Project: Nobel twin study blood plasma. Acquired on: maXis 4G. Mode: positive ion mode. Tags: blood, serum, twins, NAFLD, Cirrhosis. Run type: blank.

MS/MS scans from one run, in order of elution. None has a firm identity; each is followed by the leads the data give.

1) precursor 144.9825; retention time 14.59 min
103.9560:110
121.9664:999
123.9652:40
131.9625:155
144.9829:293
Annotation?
Reads as inorganic or metal-containing ion. This scan alone may not settle the call.

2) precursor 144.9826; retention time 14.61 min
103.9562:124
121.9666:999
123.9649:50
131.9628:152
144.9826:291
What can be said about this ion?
Best ion formula, uncertain: C5H2N2NaS+. This spectrum alone may not be enough to confirm it. Much of the strong signal is not assigned to this ion.

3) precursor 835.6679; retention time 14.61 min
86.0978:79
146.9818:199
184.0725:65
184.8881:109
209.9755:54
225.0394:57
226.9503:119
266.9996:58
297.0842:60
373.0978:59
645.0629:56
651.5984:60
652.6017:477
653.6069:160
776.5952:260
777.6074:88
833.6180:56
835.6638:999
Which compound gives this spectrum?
Likely formula C47H93N2O6P ([M+Na]+, ion C47H93N2NaO6P+).
Peak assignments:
835.6638: C47H93N2NaO6P+ (precursor)
776.5952: C44H84NNaO6P+ loss of C3H9N
146.9818: C2H5NaO4P+

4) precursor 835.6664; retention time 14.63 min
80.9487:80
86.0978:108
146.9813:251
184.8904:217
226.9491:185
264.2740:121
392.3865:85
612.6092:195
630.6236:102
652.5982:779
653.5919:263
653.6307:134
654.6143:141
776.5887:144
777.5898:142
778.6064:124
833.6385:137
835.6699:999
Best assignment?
Likely formula C47H93N2O6P ([M+Na]+, ion C47H93N2NaO6P+).
Peak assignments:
835.6699: C47H93N2NaO6P+ (precursor)
778.6064: C44H86NNaO6P+ loss of C3H7N
777.5898: C43H83N2NaO6P+ loss of C4H10
776.5887: C44H84NNaO6P+ loss of C3H9N
654.6143: C42H81NNaO2+ loss of C5H12NO4P
653.5919: C41H78N2NaO2+ loss of C6H15O4P
652.5982: C42H79NNaO2+ loss of C5H14NO4P
612.6092: C42H78NO+
146.9813: C2H5NaO4P+

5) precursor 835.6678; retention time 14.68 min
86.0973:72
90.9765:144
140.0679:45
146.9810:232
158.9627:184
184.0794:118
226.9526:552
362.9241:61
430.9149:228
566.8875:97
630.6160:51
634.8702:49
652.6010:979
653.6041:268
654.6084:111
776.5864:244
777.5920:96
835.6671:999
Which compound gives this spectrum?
Best ion formula, uncertain: C47H93N2NaO6P+. This scan alone may not settle the call.

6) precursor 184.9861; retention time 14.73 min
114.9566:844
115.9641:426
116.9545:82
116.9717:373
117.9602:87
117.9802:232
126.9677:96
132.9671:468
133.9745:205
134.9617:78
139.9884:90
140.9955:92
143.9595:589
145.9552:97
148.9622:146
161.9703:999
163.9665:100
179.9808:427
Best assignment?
Reads as inorganic or metal-containing ion.

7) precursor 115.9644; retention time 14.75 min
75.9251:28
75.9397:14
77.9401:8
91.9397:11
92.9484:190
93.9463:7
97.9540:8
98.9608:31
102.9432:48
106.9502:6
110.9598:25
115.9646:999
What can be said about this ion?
Reads as inorganic or metal-containing ion.

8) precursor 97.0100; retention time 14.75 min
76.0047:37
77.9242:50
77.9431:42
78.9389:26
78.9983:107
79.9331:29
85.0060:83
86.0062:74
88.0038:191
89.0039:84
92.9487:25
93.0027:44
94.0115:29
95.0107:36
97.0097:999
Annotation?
Best ion formula, uncertain: C2H3F2O2+. This scan alone may not settle the call.
